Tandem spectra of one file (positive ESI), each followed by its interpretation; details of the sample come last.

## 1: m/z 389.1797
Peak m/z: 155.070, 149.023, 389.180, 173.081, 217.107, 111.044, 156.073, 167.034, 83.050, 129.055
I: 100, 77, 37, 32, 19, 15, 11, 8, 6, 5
annotation: C8H11O3+, C8H5O3+, C18H29O9+ precursor, C8H13O4+, C10H17O5+, C6H7O2+, -, C8H7O4+, C5H7O+, C6H9O3+
Assignment: [M+H]+ of C18H28O9; best candidate, uncertain: 1,4,7,14,17-pentaoxacyclotricosane-8,13,18,23-tetrone, O=C1CCCCC(=O)OCCOC(=O)CCCCC(=O)OCCOCCO1. Retention 4.7 min.
Possible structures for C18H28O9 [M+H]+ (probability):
- 1,4,7,14,17-pentaoxacyclotricosane-8,13,18,23-tetrone, O=C1CCCCC(=O)OCCOC(=O)CCCCC(=O)OCCOCCO1: 65%
- not listed: 35%

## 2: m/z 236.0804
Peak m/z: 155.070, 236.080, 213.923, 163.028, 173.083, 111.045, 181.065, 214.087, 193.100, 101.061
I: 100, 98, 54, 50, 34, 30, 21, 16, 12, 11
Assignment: Fragments with one fitting formula: 111.045 C6H7O2+, 101.061 C5H9O2+. Retention 4.7 min.

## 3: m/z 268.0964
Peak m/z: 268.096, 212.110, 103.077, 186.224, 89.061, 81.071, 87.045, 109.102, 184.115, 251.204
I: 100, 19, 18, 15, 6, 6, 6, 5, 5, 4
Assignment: The ion is C16H14NO3+. A better scan would help confirm this. Retention 4.8 min.

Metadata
Acquired on: Q Exactive
Study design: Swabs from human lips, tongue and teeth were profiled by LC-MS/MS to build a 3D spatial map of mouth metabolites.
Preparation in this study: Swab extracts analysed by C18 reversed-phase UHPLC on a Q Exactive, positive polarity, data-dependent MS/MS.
Method: C18 RP-UHPLC, Q Exactive, positive mode
Run type: standard
Title: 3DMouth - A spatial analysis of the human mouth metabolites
Keywords: Human, Swab, Mouth, Teeth
